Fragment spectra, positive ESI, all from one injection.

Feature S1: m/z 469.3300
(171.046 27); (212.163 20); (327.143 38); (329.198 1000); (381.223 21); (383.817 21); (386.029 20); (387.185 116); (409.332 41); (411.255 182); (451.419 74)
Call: Best ion formula, uncertain: C28H46NaO4+. A better scan would help confirm this. Some main peaks are unassigned, so the spectrum may be mixed. RT 1804 s.

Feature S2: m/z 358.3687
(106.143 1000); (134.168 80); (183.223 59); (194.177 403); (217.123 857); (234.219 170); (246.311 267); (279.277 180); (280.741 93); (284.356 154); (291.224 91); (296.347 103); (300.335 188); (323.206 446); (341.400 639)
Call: Best ion formula, uncertain: C22H48NO2+. RT 1789 s.

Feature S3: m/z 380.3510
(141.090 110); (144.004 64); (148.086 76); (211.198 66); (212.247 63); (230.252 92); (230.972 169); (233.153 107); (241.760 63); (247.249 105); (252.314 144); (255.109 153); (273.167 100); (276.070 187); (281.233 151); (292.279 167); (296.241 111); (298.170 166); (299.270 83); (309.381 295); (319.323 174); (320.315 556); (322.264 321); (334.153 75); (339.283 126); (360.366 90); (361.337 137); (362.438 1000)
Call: Best ion formula, uncertain: C22H47NNaO2+. Another ion of the same compound would help confirm this. Some main peaks are unassigned, so the spectrum may be mixed. RT 1810 s.

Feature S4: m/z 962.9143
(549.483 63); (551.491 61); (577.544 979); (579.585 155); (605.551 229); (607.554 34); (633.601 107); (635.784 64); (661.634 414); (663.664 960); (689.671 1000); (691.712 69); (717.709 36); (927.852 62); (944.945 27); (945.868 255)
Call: Ion formula C61H120NO6+; adduct and structure open. Likely class: Glycerolipids. A better scan would help confirm this. Confidence 0.98. RT 1801 s.
Peak formulas, by exact mass: 605.551: C39H73O4+

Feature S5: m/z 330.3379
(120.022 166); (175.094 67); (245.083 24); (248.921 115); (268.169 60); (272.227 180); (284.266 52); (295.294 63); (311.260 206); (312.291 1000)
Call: Best ion formula, uncertain: C20H44NO2+. Some main peaks are unassigned, so the spectrum may be mixed. RT 1830 s.

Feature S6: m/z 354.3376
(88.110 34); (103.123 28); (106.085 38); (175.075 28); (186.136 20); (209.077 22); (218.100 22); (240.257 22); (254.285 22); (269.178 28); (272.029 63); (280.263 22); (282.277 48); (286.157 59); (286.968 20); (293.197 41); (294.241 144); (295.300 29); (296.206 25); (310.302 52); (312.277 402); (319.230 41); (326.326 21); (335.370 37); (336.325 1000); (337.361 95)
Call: Ion formula C22H44NO2+; adduct and structure open. A better scan would help confirm this. RT 1789 s.

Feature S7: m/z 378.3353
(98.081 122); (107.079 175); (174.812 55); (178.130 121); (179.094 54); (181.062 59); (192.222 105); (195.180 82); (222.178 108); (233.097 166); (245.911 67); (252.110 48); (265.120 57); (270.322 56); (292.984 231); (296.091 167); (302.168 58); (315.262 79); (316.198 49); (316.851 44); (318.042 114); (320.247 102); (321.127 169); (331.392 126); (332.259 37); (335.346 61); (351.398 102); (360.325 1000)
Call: Ion formula C22H45NNaO2+; adduct and structure open. Another ion of the same compound would help confirm this. Some main peaks are unassigned, so the spectrum may be mixed. RT 1832 s.

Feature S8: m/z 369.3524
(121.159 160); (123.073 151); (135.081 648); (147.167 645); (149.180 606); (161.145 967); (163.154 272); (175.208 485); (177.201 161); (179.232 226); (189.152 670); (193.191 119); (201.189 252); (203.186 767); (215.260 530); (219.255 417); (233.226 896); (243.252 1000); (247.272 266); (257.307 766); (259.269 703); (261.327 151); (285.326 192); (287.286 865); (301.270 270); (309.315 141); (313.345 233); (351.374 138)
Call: Ion formula C27H45+; adduct and structure open. A better scan would help confirm this. Some main peaks are unassigned, so the spectrum may be mixed. RT 1789 s.

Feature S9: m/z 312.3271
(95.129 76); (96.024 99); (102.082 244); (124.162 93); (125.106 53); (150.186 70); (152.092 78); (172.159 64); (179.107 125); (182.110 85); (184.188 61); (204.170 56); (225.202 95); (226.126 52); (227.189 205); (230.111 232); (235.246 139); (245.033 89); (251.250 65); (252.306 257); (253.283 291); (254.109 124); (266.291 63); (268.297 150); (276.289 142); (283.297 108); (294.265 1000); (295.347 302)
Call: Best ion formula, uncertain: C20H42NO+. Some main peaks are unassigned, so the spectrum may be mixed. RT 1810 s.

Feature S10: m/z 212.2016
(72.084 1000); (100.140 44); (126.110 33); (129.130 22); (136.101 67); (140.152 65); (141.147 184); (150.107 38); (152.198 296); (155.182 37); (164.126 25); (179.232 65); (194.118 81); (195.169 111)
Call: Best ion formula, uncertain: C13H26NO+. Some main peaks are unassigned, so the spectrum may be mixed. RT 1833 s.

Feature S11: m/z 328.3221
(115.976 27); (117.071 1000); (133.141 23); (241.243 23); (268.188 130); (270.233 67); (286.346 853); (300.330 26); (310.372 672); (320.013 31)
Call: Best ion formula, uncertain: C20H42NO2+. Some main peaks are unassigned, so the spectrum may be mixed. RT 1792 s.

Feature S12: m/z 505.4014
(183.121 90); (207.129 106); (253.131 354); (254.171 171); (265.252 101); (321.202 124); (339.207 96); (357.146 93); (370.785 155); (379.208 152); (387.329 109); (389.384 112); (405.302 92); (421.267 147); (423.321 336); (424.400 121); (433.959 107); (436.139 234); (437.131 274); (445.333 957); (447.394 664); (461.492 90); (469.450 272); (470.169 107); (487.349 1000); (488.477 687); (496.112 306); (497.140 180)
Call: Best ion formula, uncertain: C30H53N2O4+. A better scan would help confirm this. Some main peaks are unassigned, so the spectrum may be mixed. RT 1794 s.

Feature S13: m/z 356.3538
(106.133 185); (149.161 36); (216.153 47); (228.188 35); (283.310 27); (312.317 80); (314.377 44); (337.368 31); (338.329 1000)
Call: Ion formula C22H46NO2+; adduct and structure open. A better scan would help confirm this. Some main peaks are unassigned, so the spectrum may be mixed. RT 1797 s.

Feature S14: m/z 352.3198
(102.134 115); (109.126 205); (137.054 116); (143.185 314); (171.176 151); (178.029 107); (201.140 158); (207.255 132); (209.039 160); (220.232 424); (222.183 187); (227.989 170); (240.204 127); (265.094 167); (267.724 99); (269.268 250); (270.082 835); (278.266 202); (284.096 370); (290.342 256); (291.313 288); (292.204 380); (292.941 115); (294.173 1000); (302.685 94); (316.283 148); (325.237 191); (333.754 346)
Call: Ion formula C20H43NNaO2+; adduct and structure open. Another ion of the same compound would help confirm this. Some main peaks are unassigned, so the spectrum may be mixed. RT 1812 s.

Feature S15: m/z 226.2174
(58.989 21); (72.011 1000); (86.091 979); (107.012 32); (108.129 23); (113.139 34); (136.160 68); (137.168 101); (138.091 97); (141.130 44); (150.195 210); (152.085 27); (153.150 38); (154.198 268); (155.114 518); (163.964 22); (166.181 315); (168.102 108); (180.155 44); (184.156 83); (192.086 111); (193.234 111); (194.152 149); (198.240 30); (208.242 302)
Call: Best ion formula, uncertain: C14H28NO+. A better scan would help confirm this. Some main peaks are unassigned, so the spectrum may be mixed. RT 1819 s.

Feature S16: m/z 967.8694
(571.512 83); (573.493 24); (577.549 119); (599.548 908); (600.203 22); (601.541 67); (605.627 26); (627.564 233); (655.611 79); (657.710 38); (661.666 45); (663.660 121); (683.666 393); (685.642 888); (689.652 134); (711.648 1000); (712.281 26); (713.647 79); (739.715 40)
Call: Best ion formula, uncertain: C61H116NaO6+. Another ion of the same compound would help confirm this. RT 1802 s.

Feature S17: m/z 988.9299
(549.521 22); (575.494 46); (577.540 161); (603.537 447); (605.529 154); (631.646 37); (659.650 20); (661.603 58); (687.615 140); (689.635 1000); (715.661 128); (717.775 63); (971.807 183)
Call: Ion formula C63H122NO6+; adduct and structure open. Likely class: Glycerolipids. A better scan would help confirm this. Confidence 0.98. RT 1800 s.
Peak formulas, by exact mass: 715.661: C47H87O4+; 689.635: C44H83NO4+•; 603.537: C39H71O4+

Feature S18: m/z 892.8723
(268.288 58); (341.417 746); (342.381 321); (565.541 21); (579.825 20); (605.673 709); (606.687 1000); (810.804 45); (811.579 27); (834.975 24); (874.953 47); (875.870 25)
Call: Best ion formula, uncertain: C57H114NO5+. A better scan would help confirm this. RT 1797 s.

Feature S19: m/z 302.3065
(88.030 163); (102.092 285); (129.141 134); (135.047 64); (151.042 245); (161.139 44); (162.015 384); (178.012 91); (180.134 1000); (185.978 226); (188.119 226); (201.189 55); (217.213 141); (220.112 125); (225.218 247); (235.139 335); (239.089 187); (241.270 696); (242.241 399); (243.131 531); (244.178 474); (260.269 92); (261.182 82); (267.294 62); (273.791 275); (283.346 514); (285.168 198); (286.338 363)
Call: Best ion formula, uncertain: C18H40NO2+. Some main peaks are unassigned, so the spectrum may be mixed. RT 1820 s.

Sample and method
Organism: Homo sapiens
MS platform: LTQ Orbitrap Velos
Time: 48 h
Material: cells
Strain: HEK293T
Treatment: viral protein orf7b plasmid
Study: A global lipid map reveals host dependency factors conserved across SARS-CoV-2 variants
